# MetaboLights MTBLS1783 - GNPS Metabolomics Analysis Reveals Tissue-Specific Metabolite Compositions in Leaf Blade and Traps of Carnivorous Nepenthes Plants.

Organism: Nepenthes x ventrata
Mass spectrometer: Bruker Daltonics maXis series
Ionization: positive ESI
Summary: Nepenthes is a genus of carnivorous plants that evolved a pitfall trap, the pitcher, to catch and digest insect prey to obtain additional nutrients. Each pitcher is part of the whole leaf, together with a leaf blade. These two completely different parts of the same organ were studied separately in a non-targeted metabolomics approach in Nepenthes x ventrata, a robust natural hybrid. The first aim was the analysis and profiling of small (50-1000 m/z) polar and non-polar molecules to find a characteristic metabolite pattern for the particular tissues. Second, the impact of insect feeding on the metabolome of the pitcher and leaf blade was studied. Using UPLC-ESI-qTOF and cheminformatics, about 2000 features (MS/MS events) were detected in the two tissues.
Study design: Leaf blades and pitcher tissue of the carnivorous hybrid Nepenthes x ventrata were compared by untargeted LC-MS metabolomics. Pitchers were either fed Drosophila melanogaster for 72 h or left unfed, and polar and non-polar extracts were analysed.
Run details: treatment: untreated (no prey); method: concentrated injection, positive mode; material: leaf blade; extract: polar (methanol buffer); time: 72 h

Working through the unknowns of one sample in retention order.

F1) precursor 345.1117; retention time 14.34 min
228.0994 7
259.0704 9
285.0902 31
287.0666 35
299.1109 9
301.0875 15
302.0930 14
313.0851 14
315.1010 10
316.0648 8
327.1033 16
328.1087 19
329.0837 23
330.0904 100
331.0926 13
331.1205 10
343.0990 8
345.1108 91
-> Composition C22H17O4+; not identified further. This scan alone may not settle the call.

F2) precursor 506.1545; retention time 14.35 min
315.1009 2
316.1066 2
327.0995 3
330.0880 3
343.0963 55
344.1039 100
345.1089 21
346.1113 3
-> Tentative formulas, best first: C24H29NO9P+, score 0.11. Losses from the precursor: C6H10O5 to 344.1039.

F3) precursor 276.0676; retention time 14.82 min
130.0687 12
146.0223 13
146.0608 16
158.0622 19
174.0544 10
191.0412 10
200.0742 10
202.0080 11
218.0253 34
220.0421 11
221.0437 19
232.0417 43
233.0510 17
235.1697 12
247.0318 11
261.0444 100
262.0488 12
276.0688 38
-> Best ion formula, uncertain: C14H14NO3S+.
Assigned peaks: 276.0688 precursor | 261.0444 C13H11NO3S+• | 233.0510 C12H11NO2S+• | 232.0417 C12H10NO2S+ | 220.0421 C11H10NO2S+ | 202.0080 C11H6O2S+• | 174.0544 C10H8NO2+ | 146.0608 C9H8NO+

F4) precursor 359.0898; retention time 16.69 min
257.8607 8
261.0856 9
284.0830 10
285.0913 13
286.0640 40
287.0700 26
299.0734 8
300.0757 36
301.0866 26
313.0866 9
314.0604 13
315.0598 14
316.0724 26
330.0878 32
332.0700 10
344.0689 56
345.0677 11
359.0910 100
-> Best ion formula, uncertain: C22H15O5+. This scan alone may not settle the call.

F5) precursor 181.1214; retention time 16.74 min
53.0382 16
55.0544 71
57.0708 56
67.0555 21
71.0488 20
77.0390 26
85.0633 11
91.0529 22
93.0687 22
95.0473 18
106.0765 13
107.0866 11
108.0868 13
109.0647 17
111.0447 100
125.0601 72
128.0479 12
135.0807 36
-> Ion C11H17O2+, likely [M+H]+ of C11H16O2; structure open.
Assigned peaks: 135.0807 C9H11O+ | 125.0601 C7H9O2+ | 111.0447 C6H7O2+ | 109.0647 C7H9O+ | 77.0390 C6H5+ | 71.0488 C4H7O+ | 55.0544 C4H7+ | 53.0382 C4H5+

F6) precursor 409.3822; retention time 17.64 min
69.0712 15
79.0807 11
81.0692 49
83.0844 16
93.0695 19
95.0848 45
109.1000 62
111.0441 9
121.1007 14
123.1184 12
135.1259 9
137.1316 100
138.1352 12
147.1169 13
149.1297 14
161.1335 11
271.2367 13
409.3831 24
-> Best ion formula, uncertain: C30H49+.
Assigned peaks: 409.3831 precursor | 147.1169 C11H15+ | 137.1316 C10H17+ | 121.1007 C9H13+ | 95.0848 C7H11+ | 93.0695 C7H9+ | 81.0692 C6H9+

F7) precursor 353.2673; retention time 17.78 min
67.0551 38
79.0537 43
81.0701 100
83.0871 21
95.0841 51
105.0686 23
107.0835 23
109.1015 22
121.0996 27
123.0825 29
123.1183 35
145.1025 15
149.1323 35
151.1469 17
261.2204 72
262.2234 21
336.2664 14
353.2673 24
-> Composition C21H37O4+; not identified further.

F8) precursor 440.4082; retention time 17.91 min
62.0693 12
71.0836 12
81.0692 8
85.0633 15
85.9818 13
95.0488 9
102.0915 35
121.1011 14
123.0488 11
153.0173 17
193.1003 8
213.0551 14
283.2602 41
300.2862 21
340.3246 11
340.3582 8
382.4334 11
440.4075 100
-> Best ion formula, uncertain: C27H54NO3+.

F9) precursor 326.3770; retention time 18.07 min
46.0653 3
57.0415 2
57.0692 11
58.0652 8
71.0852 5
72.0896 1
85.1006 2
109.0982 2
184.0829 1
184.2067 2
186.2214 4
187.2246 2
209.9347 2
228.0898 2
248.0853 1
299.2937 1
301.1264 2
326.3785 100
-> Composition C22H48N+; not identified further. Likely class: Organonitrogen compounds. This scan alone may not settle the call.
Assigned peaks: 326.3785 precursor | 186.2214 C12H28N+ | 184.2067 C12H26N+ | 85.1006 C6H13+ | 71.0852 C5H11+ | 58.0652 C3H8N+ | 57.0692 C4H9+ | 46.0653 C2H8N+

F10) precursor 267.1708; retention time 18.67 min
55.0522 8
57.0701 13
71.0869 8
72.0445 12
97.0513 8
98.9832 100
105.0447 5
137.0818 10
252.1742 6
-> Best ion formula, uncertain: C12H28O4P+. This scan alone may not settle the call.
Structure candidates for C12H27O4P [M+H]+, most likely first: Tributyl phosphate, CCCCOP(=O)(OCCCC)OCCCC, p=28% | something else, p=72%
Assigned peaks: 98.9832 H4O4P+ | 57.0701 C4H9+

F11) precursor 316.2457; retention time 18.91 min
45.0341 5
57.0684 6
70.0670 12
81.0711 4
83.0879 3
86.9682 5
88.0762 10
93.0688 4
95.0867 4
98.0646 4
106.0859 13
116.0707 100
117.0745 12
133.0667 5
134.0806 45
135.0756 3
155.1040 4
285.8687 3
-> Best ion formula, uncertain: C17H34NO4+. This scan alone may not settle the call.
Assigned peaks: 134.0806 C5H12NO3+ | 116.0707 C5H10NO2+ | 106.0859 C4H12NO2+ | 88.0762 C4H10NO+ | 45.0341 C2H5O+

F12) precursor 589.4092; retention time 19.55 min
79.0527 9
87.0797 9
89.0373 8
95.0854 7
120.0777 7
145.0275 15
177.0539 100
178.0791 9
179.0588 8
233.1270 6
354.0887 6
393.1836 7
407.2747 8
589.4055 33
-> Best ion formula, uncertain: C35H57O7+.
Structure candidates for C35H56O7 [M+H]+, most likely first: COc1cc(C=CC(=O)OCC2COC(=O)CCCCCCCCCCCCCCCCCCCCCO2)ccc1O, p=40% | something else, p=60%
Assigned peaks: 589.4055 precursor | 177.0539 C10H9O3+ | 145.0275 C9H5O2+ | 95.0854 C7H11+ | 87.0797 C5H11O+

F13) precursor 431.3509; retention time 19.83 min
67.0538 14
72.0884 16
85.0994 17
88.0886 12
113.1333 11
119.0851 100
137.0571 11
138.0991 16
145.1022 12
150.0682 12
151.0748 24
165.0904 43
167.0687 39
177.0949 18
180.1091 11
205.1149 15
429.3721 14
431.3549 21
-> Best ion formula, uncertain: C28H47O3+.
Assigned peaks: 431.3549 precursor | 165.0904 C10H13O2+ | 151.0748 C9H11O2+ | 150.0682 C9H10O2+• | 119.0851 C9H11+ | 67.0538 C5H7+

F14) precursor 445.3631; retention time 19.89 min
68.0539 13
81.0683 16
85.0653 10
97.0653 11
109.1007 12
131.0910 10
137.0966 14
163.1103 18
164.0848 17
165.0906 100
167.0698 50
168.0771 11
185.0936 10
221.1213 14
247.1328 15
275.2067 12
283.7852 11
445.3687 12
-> Tentative formulas, best first: C24H49N2O5+, score 0.20. Low-mass fragments fit 137.0966 C9H13O+, 109.1007 C8H13+, 97.0653 C6H9O+, 85.0653 C5H9O+.

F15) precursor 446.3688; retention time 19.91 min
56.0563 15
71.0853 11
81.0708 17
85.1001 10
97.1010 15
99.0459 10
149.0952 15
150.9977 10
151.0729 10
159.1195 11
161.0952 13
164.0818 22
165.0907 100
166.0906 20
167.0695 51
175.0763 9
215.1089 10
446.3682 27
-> Best ion formula, uncertain: C29H49O3+. What was isolated is the M+1 isotope of that ion.

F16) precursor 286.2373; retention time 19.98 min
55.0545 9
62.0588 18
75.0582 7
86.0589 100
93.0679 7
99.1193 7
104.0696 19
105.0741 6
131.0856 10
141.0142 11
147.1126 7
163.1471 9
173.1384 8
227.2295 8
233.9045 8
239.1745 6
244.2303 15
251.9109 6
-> Ion C16H32NO3+, likely [M+H]+ of C16H31NO3; structure open.

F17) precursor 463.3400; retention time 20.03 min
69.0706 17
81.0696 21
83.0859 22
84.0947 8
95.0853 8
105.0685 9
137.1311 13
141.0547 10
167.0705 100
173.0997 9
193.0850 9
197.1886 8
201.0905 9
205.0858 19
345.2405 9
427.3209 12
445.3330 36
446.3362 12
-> Ion C28H47O5+, likely [M+H]+ of C28H46O5; structure open.
Assigned peaks: 427.3209 C28H43O3+ | 345.2405 C22H33O3+ | 205.0858 C12H13O3+ | 201.0905 C13H13O2+ | 193.0850 C11H13O3+ | 167.0705 C9H11O3+ | 141.0547 C7H9O3+ | 95.0853 C7H11+ | 83.0859 C6H11+ | 81.0696 C6H9+ | 69.0706 C5H9+

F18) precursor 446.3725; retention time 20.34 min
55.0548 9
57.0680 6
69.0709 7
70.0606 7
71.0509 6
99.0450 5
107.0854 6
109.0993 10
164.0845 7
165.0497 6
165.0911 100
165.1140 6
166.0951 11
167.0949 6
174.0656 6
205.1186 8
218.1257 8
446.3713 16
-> Tentative formulas, best first: C27H48N3O2+, score 0.13. Low-mass fragments fit 107.0854 C8H11+, 55.0548 C4H7+.

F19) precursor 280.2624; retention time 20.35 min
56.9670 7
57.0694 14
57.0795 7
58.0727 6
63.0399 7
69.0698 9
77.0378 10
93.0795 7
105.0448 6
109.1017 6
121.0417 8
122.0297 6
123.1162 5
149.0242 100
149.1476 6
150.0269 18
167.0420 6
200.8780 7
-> Best ion formula, uncertain: C18H34NO+. Some main peaks are unassigned, so the spectrum may be mixed.

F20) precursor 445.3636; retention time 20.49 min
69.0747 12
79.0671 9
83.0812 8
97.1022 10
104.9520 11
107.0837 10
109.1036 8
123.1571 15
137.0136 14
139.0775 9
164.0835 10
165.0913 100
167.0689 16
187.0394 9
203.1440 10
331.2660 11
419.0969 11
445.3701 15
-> Ion C29H49O3+, likely [M+H]+ of C29H48O3; structure open. This scan alone may not settle the call.
Assigned peaks: 445.3701 precursor | 165.0913 C10H13O2+ | 164.0835 C10H12O2+•

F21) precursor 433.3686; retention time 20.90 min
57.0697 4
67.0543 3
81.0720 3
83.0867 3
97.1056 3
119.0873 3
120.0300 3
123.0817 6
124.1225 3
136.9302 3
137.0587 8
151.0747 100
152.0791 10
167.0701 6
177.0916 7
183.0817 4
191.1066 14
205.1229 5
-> Tentative formulas, best first: C25H53O3S+, score 0.15.

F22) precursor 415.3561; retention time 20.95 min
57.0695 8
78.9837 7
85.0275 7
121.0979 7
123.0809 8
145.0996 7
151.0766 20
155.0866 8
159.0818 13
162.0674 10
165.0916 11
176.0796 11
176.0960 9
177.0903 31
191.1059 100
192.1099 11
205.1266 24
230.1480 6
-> Best ion formula, uncertain: C28H47O2+. This scan alone may not settle the call.
Structure candidates for C28H46O2 [M+H]+, most likely first: CC(C)=CCCC(C)CCCC(C)CCCC1(C)CCc2cc(O)c(C)c(C)c2O1, p=11% | CC(=CCC1=CC(=O)C(C)=C(C)C1=O)CCCC(C)CCCC(C)CCCC(C)C, p=6% | CC(C)=CCCC(C)CCCC(C)CCCC1(C)CCc2c(C)c(O)cc(C)c2O1, p=4% | CC(=CCCC1(C)CCc2cc(O)c(C)c(C)c2O1)CCCC(C)CCCC(C)C, p=4% | CC(=CCCC(C)CCCC1(C)CCc2cc(O)c(C)c(C)c2O1)CCCC(C)C, p=4% | something else, p=71%
Assigned peaks: 191.1059 C12H15O2+ | 177.0903 C11H13O2+ | 165.0916 C10H13O2+ | 123.0809 C8H11O+ | 85.0275 C4H5O2+ | 57.0695 C4H9+

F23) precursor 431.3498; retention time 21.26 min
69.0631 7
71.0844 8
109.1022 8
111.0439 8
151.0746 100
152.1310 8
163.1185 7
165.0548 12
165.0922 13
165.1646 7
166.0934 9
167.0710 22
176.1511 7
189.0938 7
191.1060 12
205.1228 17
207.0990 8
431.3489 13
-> Best ion formula, uncertain: C28H47O3+.
Assigned peaks: 431.3489 precursor | 205.1228 C13H17O2+ | 191.1060 C12H15O2+ | 167.0710 C9H11O3+ | 165.0548 C9H9O3+ | 151.0746 C9H11O2+ | 111.0439 C6H7O2+

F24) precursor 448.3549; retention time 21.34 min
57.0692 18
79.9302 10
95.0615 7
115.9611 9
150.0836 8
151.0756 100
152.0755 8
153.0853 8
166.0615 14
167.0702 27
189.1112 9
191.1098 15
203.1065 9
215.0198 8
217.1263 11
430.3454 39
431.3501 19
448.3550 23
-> Tentative formulas, best first: C24H51NO4P+, score 0.10. Losses from the precursor: H2O to 430.3454. Low-mass fragments fit 151.0756 C9H11O2+, 57.0692 C4H9+.

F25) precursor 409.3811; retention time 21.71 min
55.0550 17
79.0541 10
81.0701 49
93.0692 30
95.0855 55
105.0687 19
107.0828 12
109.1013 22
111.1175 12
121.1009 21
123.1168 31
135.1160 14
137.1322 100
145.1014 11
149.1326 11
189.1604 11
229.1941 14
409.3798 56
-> Tentative formulas, best first: C30H49+, score 0.82. Under C30H49+: fragment formulas: 229.1941 C17H25+, 149.1326 C11H17+, 145.1014 C11H13+, 137.1322 C10H17+, 135.1160 C10H15+, 123.1168 C9H15+, 121.1009 C9H13+, 111.1175 C8H15+, 109.1013 C8H13+, 95.0855 C7H11+, 93.0692 C7H9+, 81.0701 C6H9+, 79.0541 C6H7+, 55.0550 C4H7+.
